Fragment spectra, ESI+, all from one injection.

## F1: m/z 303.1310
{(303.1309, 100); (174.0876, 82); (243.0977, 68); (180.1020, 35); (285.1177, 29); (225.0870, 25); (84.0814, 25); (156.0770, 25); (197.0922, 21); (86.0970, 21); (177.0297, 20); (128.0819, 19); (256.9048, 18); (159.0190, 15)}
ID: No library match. Formula: undetermined. By mass alone: 174.0876 C6H12N3O3+, 156.0770 C6H10N3O2+, 128.0819 C5H10N3O+, 86.0970 C5H12N+, 84.0814 C5H10N+. tR 20 s.

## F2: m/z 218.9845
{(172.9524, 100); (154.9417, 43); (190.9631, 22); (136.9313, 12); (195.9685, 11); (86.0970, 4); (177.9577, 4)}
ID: Likely inorganic or metal-containing ion. tR 22 s.

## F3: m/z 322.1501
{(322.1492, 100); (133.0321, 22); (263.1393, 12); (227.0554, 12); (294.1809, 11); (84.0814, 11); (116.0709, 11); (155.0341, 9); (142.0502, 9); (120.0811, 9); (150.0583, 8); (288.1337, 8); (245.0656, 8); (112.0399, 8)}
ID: Tentative composition C13H24NO8+. A better scan would help confirm this. tR 23 s.
Peak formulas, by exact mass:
  322.1492 C13H24NO8+ precursor
  245.0656 C10H13O7+
  227.0554 C10H11O6+
  155.0341 C7H7O4+
  142.0502 C6H8NO3+
  120.0811 C8H10N+
  116.0709 C5H10NO2+
  112.0399 C5H6NO2+
  84.0814 C5H10N+

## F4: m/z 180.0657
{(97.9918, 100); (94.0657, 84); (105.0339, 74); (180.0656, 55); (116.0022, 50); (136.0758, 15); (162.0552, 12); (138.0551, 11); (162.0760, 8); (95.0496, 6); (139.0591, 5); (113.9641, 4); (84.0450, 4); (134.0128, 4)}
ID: Likely formula C9H9NO3 ([M+H]+, ion C9H10NO3+). Likely class: Benzene and substituted derivatives. tR 27 s.
Peak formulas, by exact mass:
  180.0656 C9H10NO3+ precursor
  162.0552 C9H8NO2+
  138.0551 C7H8NO2+
  136.0758 C8H10NO+
  105.0339 C7H5O+
  95.0496 C6H7O+
  94.0657 C6H8N+
  84.0450 C4H6NO+
Possible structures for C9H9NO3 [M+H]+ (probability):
  4-Acetamidobenzoic acid, CC(=O)Nc1ccc(C(=O)O)cc1, p=0.39
  Hippuric acid, O=C(O)CNC(=O)c1ccccc1, p=0.05
  not listed, p=0.56

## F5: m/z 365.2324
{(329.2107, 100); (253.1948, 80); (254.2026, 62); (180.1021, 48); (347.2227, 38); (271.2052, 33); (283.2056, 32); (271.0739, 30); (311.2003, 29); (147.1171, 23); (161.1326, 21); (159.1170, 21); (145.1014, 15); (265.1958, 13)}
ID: Likely formula C21H32O5 ([M+H]+, ion C21H33O5+). Likely class: Steroids and steroid derivatives. tR 240 s.
Peak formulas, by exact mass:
  347.2227 C21H31O4+
  311.2003 C21H27O2+
  283.2056 C20H27O+
  265.1958 C20H25+
  254.2026 C19H26+•
  253.1948 C19H25+
  161.1326 C12H17+
  159.1170 C12H15+
  147.1171 C11H15+
  145.1014 C11H13+

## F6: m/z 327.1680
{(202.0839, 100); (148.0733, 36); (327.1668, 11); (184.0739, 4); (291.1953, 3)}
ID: Tentative composition C17H24N2NaO3+. tR 253 s.
Peak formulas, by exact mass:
  327.1668 C17H24N2NaO3+ precursor
  202.0839 C10H13NNaO2+
  184.0739 C10H11NNaO+
  148.0733 C7H11NNaO+

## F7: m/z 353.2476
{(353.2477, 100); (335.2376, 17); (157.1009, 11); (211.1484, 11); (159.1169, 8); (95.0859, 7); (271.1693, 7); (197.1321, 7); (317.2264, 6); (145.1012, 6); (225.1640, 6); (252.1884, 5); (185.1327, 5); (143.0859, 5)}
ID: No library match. Formula: undetermined. Neutral losses: H2O to 335.2376, 2 H2O to 317.2264. By mass alone: 159.1169 C12H15+, 145.1012 C11H13+, 143.0859 C11H11+, 95.0859 C7H11+. tR 266 s.

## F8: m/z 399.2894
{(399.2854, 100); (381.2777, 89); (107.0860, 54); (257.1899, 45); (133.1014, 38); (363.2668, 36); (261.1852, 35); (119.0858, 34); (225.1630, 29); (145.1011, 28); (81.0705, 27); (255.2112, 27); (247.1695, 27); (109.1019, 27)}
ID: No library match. Formula: undetermined. By mass alone: 145.1011 C11H13+, 133.1014 C10H13+, 119.0858 C9H11+, 109.1019 C8H13+, 107.0860 C8H11+, 81.0705 C6H9+. tR 266 s.

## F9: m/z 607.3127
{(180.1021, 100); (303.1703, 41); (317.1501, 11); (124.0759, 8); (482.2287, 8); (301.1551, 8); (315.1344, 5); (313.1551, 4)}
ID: Likely formula C33H42N4O7 ([M+H]+, ion C33H43N4O7+). Likely class: Tetrapyrroles and derivatives. tR 266 s.
Peak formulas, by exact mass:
  482.2287 C26H32N3O6+
  317.1501 C17H21N2O4+
  315.1344 C17H19N2O4+
  313.1551 C18H21N2O3+
  303.1703 C17H23N2O3+
  301.1551 C17H21N2O3+
  180.1021 C10H14NO2+
  124.0759 C7H10NO+

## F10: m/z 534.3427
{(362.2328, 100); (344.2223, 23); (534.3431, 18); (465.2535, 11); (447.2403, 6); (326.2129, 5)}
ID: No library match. Candidate ion formulas, none certain: C30H48NO7+ (80% of fragment height). If C30H48NO7+: fragments: 447.2403 C25H35O7+, 362.2328 C21H32NO4+, 344.2223 C21H30NO3+, 326.2129 C21H28NO2+. tR 269 s.

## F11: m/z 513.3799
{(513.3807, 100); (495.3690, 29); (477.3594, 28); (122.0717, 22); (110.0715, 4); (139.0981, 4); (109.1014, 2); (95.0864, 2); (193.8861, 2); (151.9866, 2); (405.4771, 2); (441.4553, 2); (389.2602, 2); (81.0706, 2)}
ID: Likely formula C30H48N4O3 ([M+H]+, ion C30H49N4O3+). Likely class: Steroids and steroid derivatives. tR 277 s.
Peak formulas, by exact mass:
  513.3807 C30H49N4O3+ precursor
  495.3690 C30H47N4O2+
  477.3594 C30H45N4O+
  139.0981 C6H11N4+
  122.0717 C6H8N3+
  110.0715 C5H8N3+
  109.1014 C8H13+
  95.0864 C7H11+
  81.0706 C6H9+

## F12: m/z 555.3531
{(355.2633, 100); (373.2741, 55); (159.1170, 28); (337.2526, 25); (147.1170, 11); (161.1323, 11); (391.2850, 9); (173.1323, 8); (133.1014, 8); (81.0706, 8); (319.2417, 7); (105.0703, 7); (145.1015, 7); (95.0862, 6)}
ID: Likely formula C30H50O9 ([M+H]+, ion C30H51O9+). Much of the strong signal is not assigned to this ion. tR 282 s.

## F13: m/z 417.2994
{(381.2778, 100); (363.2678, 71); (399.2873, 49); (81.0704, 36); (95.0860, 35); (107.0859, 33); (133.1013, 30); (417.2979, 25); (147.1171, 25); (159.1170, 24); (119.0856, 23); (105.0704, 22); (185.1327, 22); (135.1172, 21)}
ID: Ion formula C26H41O4+; adduct and structure open. Likely class: Steroids and steroid derivatives. tR 282 s.
Peak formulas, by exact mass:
  417.2979 C26H41O4+ precursor
  363.2678 C26H35O+
  185.1327 C14H17+
  159.1170 C12H15+
  147.1171 C11H15+
  135.1172 C10H15+
  133.1013 C10H13+
  119.0856 C9H11+
  107.0859 C8H11+
  105.0704 C8H9+
  95.0860 C7H11+
  81.0704 C6H9+

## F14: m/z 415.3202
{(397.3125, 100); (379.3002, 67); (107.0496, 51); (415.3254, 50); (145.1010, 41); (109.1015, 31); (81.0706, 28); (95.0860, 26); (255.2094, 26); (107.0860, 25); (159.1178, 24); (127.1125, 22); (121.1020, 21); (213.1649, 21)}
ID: Ion formula C27H43O3+; adduct and structure open. Likely class: Steroids and steroid derivatives. tR 285 s.
Peak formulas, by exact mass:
  415.3254 C27H43O3+ precursor
  379.3002 C27H39O+
  213.1649 C16H21+
  159.1178 C12H15+
  145.1010 C11H13+
  127.1125 C8H15O+
  121.1020 C9H13+
  109.1015 C8H13+
  107.0860 C8H11+
  107.0496 C7H7O+
  95.0860 C7H11+
  81.0706 C6H9+

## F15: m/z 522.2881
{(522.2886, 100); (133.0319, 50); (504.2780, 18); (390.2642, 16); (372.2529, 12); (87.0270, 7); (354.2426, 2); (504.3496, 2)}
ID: Tentative composition C28H44NO6S+. tR 286 s.
Peak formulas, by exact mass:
  522.2886 C28H44NO6S+ precursor
  504.2780 C28H42NO5S+
  390.2642 C23H36NO4+
  372.2529 C23H34NO3+
  354.2426 C23H32NO2+
  133.0319 C5H9O2S+
  87.0270 C4H7S+

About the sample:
Organism: Mus musculus
Acquired on: Q Exactive
Study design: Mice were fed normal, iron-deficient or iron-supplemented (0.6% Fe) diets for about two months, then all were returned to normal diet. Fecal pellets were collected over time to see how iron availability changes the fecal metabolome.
Sample: diet phase: returned to normal diet; health: healthy; extract: methanol-water (4:1); method: C18 reverse phase, ESI positive, Q Exactive, microflow; material: feces; treatment: iron-deficient diet; time: day 75
Project: 09182020 Mouse diet study microflow
Repository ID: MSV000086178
